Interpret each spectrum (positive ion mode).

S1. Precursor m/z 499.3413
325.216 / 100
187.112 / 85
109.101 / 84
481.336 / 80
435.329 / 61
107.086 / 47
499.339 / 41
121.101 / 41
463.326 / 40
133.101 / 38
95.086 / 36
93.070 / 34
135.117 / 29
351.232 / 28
[M+H]+ of C31H46O5; a weak lead is Forpinic acid C, C=C(CCC(C(=O)O)C1C(O)CC2(C)C3=C(CCC12C)C1(C)CCC(=O)C(C)(C)C1CC3=O)C(C)C or something close to it. RT 4.2 min.
Peak assignments: 93.070 = C7H9+ | 95.086 = C7H11+ | 107.086 = C8H11+ | 109.101 = C8H13+ | 187.112 = C13H15O+ | 325.216 = C22H29O2+ | 351.232 = C24H31O2+ | 499.339 = C31H47O5+ precursor
Structure candidates for C31H46O5 [M+H]+, most likely first: Forpinic acid C, C=C(CCC(C(=O)O)C1C(O)CC2(C)C3=C(CCC12C)C1(C)CCC(=O)C(C)(C)C1CC3=O)C(C)C 23% | C=C(CCC(C(=O)O)C1C(O)CC2(C)C3=CC(O)C4C(C)(C)C(=O)CCC4(C)C3=CCC12C)C(C)C 6% | Poricoic acid A, C=C(CCC(C(=O)O)C1C(O)CC2(C)C3=CCC(C(=C)C)C(C)(CCC(=O)O)C3=CCC12C)C(C)C 5% | other 66%

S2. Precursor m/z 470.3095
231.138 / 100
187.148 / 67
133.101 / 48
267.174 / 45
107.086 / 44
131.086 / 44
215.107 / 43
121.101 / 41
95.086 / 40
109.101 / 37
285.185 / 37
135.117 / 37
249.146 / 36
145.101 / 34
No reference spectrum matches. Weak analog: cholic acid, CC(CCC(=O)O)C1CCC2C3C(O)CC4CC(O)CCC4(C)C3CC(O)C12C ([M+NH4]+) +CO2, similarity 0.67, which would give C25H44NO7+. No confident formula. Small ions: 109.101 C8H13+, 107.086 C8H11+, 95.086 C7H11+. RT 4.2 min.

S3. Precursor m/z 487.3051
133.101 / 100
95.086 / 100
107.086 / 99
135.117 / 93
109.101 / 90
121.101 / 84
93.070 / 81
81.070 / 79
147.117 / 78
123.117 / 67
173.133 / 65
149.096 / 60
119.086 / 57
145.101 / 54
Ion formula probably C29H43O6+. RT 4.2 min.
Peak assignments: 81.070 = C6H9+ | 93.070 = C7H9+ | 95.086 = C7H11+ | 107.086 = C8H11+ | 109.101 = C8H13+ | 119.086 = C9H11+ | 149.096 = C10H13O+

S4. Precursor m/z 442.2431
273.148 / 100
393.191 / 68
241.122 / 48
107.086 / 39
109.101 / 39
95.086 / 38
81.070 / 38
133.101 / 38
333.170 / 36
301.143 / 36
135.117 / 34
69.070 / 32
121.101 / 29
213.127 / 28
Ion formula probably C22H36NO8+. RT 4.3 min.
Peak assignments: 69.070 = C5H9+ | 81.070 = C6H9+ | 95.086 = C7H11+ | 107.086 = C8H11+ | 109.101 = C8H13+ | 213.127 = C15H17O+ | 241.122 = C16H17O2+ | 333.170 = C19H25O5+ | 393.191 = C21H29O7+ (loss of CH7NO)

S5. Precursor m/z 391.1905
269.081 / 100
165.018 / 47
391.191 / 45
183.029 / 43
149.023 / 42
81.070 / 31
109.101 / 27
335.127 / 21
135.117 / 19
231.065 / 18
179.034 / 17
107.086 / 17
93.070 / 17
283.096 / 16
Ion formula probably C25H27O4+. RT 4.3 min.
Peak assignments: 81.070 = C6H9+ | 93.070 = C7H9+ | 107.086 = C8H11+ | 109.101 = C8H13+ | 149.023 = C8H5O3+ | 165.018 = C8H5O4+ | 179.034 = C9H7O4+ | 231.065 = C13H11O4+ | 269.081 = C16H13O4+ | 283.096 = C17H15O4+ | 335.127 = C21H19O4+ (loss of C4H8) | 391.191 = C25H27O4+ precursor
Structure candidates, most likely first: CC(C)=CCCC1(C)C=Cc2c(cc3c(c2O)C(=O)CC(c2ccccc2)O3)O1 as [M+H]+ 20% | CC(C)=CC(O)CC(C)=CCc1c(O)cc(O)c2c1OC(c1ccccc1)CC2=O as [M+H-H2O]+ 3% | other 77%

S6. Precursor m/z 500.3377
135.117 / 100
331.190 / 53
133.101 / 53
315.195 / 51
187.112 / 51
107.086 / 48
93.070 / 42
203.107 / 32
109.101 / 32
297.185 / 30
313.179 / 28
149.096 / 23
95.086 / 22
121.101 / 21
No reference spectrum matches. Candidate ion formulas, none certain: C30H46NO5+ (100% of fragment height). Under C30H46NO5+: peaks explained: 331.190 C20H27O4+, 315.195 C20H27O3+, 313.179 C20H25O3+, 297.185 C20H25O2+, 203.107 C13H15O2+, 187.112 C13H15O+, 149.096 C10H13O+, 109.101 C8H13+, 107.086 C8H11+, 95.086 C7H11+, 93.070 C7H9+. RT 4.4 min.

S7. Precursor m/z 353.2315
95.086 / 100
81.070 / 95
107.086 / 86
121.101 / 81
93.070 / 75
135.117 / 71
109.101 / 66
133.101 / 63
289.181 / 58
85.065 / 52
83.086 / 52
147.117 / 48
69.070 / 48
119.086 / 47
Ion formula probably C18H34NaO5+. Another ion of the same compound would help confirm this. RT 4.5 min.
Peak assignments: 69.070 = C5H9+ | 81.070 = C6H9+ | 83.086 = C6H11+ | 85.065 = C5H9O+ | 93.070 = C7H9+ | 95.086 = C7H11+ | 107.086 = C8H11+ | 109.101 = C8H13+ | 119.086 = C9H11+

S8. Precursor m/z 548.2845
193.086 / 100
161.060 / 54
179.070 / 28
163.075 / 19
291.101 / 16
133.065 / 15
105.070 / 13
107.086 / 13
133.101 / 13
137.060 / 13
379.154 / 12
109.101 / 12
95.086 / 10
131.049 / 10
Ion formula probably C29H42NO9+. RT 4.5 min.
Peak assignments: 95.086 = C7H11+ | 105.070 = C8H9+ | 107.086 = C8H11+ | 109.101 = C8H13+ | 131.049 = C9H7O+ | 133.065 = C9H9O+ | 137.060 = C8H9O2+ | 161.060 = C10H9O2+ | 163.075 = C10H11O2+ | 179.070 = C10H11O3+ | 193.086 = C11H13O3+ | 291.101 = C19H15O3+

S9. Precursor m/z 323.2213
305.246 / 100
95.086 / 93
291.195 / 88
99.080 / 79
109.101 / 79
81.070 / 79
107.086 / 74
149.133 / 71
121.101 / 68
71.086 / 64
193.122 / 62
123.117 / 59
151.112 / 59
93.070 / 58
The ion is C19H31O4+. This scan alone may not settle the call. RT 4.5 min.
Peak assignments: 71.086 = C5H11+ | 81.070 = C6H9+ | 93.070 = C7H9+ | 95.086 = C7H11+ | 99.080 = C6H11O+ | 107.086 = C8H11+ | 109.101 = C8H13+ | 149.133 = C11H17+ | 151.112 = C10H15O+ | 193.122 = C12H17O2+ | 291.195 = C18H27O3+ (loss of CH4O)

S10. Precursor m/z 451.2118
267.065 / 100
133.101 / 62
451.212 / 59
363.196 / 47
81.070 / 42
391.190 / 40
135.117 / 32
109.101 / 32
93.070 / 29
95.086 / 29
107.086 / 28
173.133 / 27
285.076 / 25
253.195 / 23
Ion formula probably C27H31O6+. RT 4.6 min.
Peak assignments: 81.070 = C6H9+ | 93.070 = C7H9+ | 95.086 = C7H11+ | 107.086 = C8H11+ | 109.101 = C8H13+ | 253.195 = C19H25+ | 267.065 = C16H11O4+ | 285.076 = C16H13O5+ | 363.196 = C24H27O3+ (loss of C3H4O3) | 391.190 = C25H27O4+ (loss of C2H4O2) | 451.212 = C27H31O6+ precursor

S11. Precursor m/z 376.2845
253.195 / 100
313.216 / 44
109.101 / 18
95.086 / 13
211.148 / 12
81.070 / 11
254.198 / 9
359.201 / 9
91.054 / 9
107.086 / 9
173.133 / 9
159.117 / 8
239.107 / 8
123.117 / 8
Likely formula C23H34O3 ([M+NH4]+, ion C23H38NO3+). RT 4.6 min.

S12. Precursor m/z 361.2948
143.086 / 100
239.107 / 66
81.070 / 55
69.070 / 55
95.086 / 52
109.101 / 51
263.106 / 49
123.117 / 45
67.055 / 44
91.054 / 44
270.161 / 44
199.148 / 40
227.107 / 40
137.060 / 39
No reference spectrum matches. No confident formula. Small ions: 143.086 C11H11+, 109.101 C8H13+, 95.086 C7H11+, 91.054 C7H7+, 81.070 C6H9+, 69.070 C5H9+, 67.055 C5H7+. Commonly read as 91.054 (benzyl or tropylium), though other structures fit. RT 4.6 min.

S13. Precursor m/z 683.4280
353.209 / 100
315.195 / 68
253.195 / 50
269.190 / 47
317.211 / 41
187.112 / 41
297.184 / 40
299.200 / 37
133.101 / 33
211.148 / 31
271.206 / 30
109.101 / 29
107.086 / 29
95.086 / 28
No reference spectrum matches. Candidate ion formulas, none certain: C37H64O9P+ (100% of fragment height). Small ions: 109.101 C8H13+, 107.086 C8H11+, 95.086 C7H11+. RT 4.6 min.

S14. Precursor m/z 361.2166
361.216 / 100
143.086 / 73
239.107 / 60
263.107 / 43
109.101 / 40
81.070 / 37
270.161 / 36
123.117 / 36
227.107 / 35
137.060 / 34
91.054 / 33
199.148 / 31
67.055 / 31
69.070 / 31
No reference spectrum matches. Candidate ion formulas, none certain: C25H29O2+ (100% of fragment height). Under C25H29O2+: main product ions: 263.107 C18H15O2+, 239.107 C16H15O2+, 227.107 C15H15O2+, 199.148 C15H19+, 143.086 C11H11+, 137.060 C8H9O2+, 109.101 C8H13+, 91.054 C7H7+, 81.070 C6H9+, 69.070 C5H9+, 67.055 C5H7+. RT 4.6 min.

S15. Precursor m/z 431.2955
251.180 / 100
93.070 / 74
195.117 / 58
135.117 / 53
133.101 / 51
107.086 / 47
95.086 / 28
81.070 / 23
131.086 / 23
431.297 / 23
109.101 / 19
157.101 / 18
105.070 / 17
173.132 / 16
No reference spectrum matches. Candidate ion formulas, none certain: C30H39O2+ (100% of fragment height). Under C30H39O2+: fragments: 251.180 C19H23+, 195.117 C15H15+, 157.101 C12H13+, 109.101 C8H13+, 107.086 C8H11+, 105.070 C8H9+, 95.086 C7H11+, 93.070 C7H9+, 81.070 C6H9+. RT 4.6 min.

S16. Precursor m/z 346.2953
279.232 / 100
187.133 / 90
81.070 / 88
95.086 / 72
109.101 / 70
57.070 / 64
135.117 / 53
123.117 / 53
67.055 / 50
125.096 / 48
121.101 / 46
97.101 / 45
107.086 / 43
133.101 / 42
Likely formula C19H36O4 ([M+NH4]+, ion C19H40NO4+). RT 4.7 min.
Peak assignments: 57.070 = C4H9+ | 67.055 = C5H7+ | 81.070 = C6H9+ | 95.086 = C7H11+ | 97.101 = C7H13+ | 107.086 = C8H11+ | 109.101 = C8H13+ | 125.096 = C8H13O+ | 187.133 = C10H19O3+ | 279.232 = C18H31O2+ (loss of CH9NO2)

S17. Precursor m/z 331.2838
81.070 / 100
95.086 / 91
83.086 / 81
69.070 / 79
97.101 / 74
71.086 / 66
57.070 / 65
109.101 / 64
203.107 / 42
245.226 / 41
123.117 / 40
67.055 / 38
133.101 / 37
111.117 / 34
[M+H]+ of C19H38O4; a weak lead is methyl 10,18-dihydroxyoctadecanoate, COC(=O)CCCCCCCCC(O)CCCCCCCCO or something close to it. RT 4.8 min.
Peak assignments: 57.070 = C4H9+ | 67.055 = C5H7+ | 69.070 = C5H9+ | 71.086 = C5H11+ | 81.070 = C6H9+ | 83.086 = C6H11+ | 95.086 = C7H11+ | 97.101 = C7H13+ | 109.101 = C8H13+ | 111.117 = C8H15+ | 245.226 = C18H29+ (loss of CH10O4)
Structure candidates for C19H38O4 [M+H]+, most likely first: methyl 9,18-dihydroxyoctadecanoate, COC(=O)CCCCCCCC(O)CCCCCCCCCO 18% | methyl 10,18-dihydroxyoctadecanoate, COC(=O)CCCCCCCCC(O)CCCCCCCCO 16% | methyl 9,10-dihydroxyoctadecanoate, CCCCCCCCC(O)C(O)CCCCCCCC(=O)OC 4% | other 62%

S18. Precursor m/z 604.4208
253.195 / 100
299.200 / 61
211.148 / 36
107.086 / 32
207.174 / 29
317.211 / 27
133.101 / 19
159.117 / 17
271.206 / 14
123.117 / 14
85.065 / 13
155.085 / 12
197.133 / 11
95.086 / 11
Ion formula probably C35H58NO7+. RT 4.8 min.
Peak assignments: 85.065 = C5H9O+ | 95.086 = C7H11+ | 107.086 = C8H11+ | 155.085 = C12H11+ | 197.133 = C15H17+ | 207.174 = C14H23O+ | 211.148 = C16H19+ | 253.195 = C19H25+ | 271.206 = C19H27O+ | 299.200 = C20H27O2+ | 317.211 = C20H29O3+

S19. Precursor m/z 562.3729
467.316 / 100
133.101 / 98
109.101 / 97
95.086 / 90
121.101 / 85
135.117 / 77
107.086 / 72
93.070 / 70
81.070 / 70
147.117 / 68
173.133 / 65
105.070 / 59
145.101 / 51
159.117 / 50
Ion formula probably C32H52NO7+. RT 4.9 min.
Peak assignments: 81.070 = C6H9+ | 93.070 = C7H9+ | 95.086 = C7H11+ | 105.070 = C8H9+ | 107.086 = C8H11+ | 109.101 = C8H13+ | 467.316 = C30H43O4+ (loss of C2H9NO3)

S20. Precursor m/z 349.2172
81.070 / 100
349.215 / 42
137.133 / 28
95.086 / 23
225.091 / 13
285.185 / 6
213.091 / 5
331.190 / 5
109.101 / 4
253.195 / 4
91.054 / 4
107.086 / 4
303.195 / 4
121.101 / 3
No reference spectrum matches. Candidate ion formulas, none certain: C24H29O2+ (92% of fragment height). Small ions: 137.133 C10H17+, 95.086 C7H11+, 81.070 C6H9+. RT 4.9 min.

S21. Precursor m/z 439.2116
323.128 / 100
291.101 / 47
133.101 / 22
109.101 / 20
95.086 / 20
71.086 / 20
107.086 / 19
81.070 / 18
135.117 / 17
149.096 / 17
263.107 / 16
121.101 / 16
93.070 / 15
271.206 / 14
Likely formula C26H30O6 ([M+H]+, ion C26H31O6+). RT 4.9 min.
Peak assignments: 71.086 = C5H11+ | 81.070 = C6H9+ | 93.070 = C7H9+ | 95.086 = C7H11+ | 107.086 = C8H11+ | 109.101 = C8H13+ | 149.096 = C10H13O+ | 263.107 = C18H15O2+ | 271.206 = C19H27O+ | 291.101 = C19H15O3+ | 323.128 = C20H19O4+

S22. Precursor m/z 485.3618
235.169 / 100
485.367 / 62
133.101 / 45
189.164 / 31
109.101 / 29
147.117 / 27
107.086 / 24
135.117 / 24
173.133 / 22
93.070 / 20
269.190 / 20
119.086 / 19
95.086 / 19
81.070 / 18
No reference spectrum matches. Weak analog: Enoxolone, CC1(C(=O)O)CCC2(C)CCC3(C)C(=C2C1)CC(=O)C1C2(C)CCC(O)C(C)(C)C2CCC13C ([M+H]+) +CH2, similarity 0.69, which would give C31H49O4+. Candidate ion formulas, none certain: C31H49O4+ (100% of fragment height). Top candidate: [M+H]+ of C31H48O4. Under C31H49O4+: peaks explained: 269.190 C19H25O+, 235.169 C15H23O2+, 189.164 C14H21+, 119.086 C9H11+, 109.101 C8H13+, 107.086 C8H11+, 95.086 C7H11+, 93.070 C7H9+, 81.070 C6H9+. RT 5.0 min.

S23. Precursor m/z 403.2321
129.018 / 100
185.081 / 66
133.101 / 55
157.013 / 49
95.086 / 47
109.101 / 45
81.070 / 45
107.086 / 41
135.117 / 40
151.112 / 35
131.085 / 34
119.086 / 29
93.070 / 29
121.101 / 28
Ion formula probably C20H35O8+. RT 5.0 min.
Peak assignments: 81.070 = C6H9+ | 93.070 = C7H9+ | 95.086 = C7H11+ | 107.086 = C8H11+ | 109.101 = C8H13+ | 119.086 = C9H11+ | 129.018 = C5H5O4+ | 151.112 = C10H15O+ | 157.013 = C6H5O5+ | 185.081 = C9H13O4+

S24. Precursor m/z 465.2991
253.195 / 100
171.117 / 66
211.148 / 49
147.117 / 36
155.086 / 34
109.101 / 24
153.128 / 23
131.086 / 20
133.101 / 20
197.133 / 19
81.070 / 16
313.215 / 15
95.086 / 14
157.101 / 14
Likely formula C28H42O4 ([M+Na]+, ion C28H42NaO4+). Another ion of the same compound would help confirm this. RT 5.0 min.
Peak assignments: 81.070 = C6H9+ | 95.086 = C7H11+ | 109.101 = C8H13+ | 153.128 = C10H17O+ | 155.086 = C12H11+ | 157.101 = C12H13+ | 171.117 = C13H15+ | 197.133 = C15H17+ | 211.148 = C16H19+ | 253.195 = C19H25+

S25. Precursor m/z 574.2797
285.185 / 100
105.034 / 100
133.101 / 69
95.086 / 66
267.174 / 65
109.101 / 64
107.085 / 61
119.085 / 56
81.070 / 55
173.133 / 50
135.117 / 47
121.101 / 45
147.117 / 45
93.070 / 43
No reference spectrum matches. Candidate ion formulas, none certain: C34H40NO7+ (100% of fragment height). Small ions: 119.085 C9H11+, 109.101 C8H13+, 107.085 C8H11+, 95.086 C7H11+, 93.070 C7H9+, 81.070 C6H9+. RT 5.0 min.

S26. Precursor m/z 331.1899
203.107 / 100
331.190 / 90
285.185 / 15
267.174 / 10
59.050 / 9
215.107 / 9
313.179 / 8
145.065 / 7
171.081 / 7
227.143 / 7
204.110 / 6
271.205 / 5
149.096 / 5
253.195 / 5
Tentatively 15-Hydroxy-7-oxodehydroabietic acid, CC(C)(O)c1ccc2c(c1)C(=O)CC1C(C)(C(=O)O)CCCC21C (C20H26O4, [M+H]+). Class: Prenol lipids. RT 5.1 min.
Peak assignments: 59.050 = C3H7O+ | 145.065 = C10H9O+ | 149.096 = C10H13O+ | 171.081 = C12H11O+ | 203.107 = C13H15O2+ | 215.107 = C14H15O2+ | 227.143 = C16H19O+ | 253.195 = C19H25+ (loss of CH2O4) | 267.174 = C19H23O+ (loss of CH2O2 + H2O) | 285.185 = C19H25O2+ (loss of CH2O2) | 313.179 = C20H25O3+ (loss of H2O) | 331.190 = C20H27O4+ precursor
Structure candidates for C20H26O4 [M+H]+, most likely first: 15-Hydroxy-7-oxodehydroabietic acid, CC(C)(O)c1ccc2c(c1)C(=O)CC1C(C)(C(=O)O)CCCC21C 55% | other 45%

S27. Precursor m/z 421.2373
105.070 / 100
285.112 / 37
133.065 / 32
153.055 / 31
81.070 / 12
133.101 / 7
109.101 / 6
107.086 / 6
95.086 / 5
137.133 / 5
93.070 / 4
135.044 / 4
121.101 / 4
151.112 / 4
Ion formula probably C27H33O4+. RT 5.2 min.
Peak assignments: 81.070 = C6H9+ | 93.070 = C7H9+ | 95.086 = C7H11+ | 105.070 = C8H9+ | 107.086 = C8H11+ | 109.101 = C8H13+ | 133.065 = C9H9O+ | 135.044 = C8H7O2+ | 137.133 = C10H17+ | 151.112 = C10H15O+ | 153.055 = C8H9O3+ | 285.112 = C17H17O4+

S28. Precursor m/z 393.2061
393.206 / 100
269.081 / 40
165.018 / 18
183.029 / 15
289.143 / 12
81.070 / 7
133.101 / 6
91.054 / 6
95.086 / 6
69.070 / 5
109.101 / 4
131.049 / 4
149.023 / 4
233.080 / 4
Likely formula C25H28O4 ([M+H]+, ion C25H29O4+). RT 5.2 min.
Peak assignments: 69.070 = C5H9+ | 81.070 = C6H9+ | 91.054 = C7H7+ | 95.086 = C7H11+ | 109.101 = C8H13+ | 131.049 = C9H7O+ | 149.023 = C8H5O3+ | 165.018 = C8H5O4+ | 233.080 = C13H13O4+ | 269.081 = C16H13O4+ | 289.143 = C17H21O4+ | 393.206 = C25H29O4+ precursor

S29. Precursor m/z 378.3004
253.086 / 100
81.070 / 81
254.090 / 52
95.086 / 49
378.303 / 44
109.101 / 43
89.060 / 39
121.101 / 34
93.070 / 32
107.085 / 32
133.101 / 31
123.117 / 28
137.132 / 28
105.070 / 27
Likely formula C23H36O3 ([M+NH4]+, ion C23H40NO3+). RT 5.2 min.
Peak assignments: 81.070 = C6H9+ | 93.070 = C7H9+ | 95.086 = C7H11+ | 105.070 = C8H9+ | 107.085 = C8H11+ | 109.101 = C8H13+ | 137.132 = C10H17+ | 378.303 = C23H40NO3+ precursor

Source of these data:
Source given for the study: environmental samples
Instrument: Q Exactive
Study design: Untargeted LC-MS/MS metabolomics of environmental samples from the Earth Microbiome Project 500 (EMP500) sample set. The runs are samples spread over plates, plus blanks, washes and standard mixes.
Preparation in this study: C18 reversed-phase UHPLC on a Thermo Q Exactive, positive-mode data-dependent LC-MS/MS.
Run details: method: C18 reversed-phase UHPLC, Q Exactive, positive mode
Study: EMP 500 Metabolomics
Keywords: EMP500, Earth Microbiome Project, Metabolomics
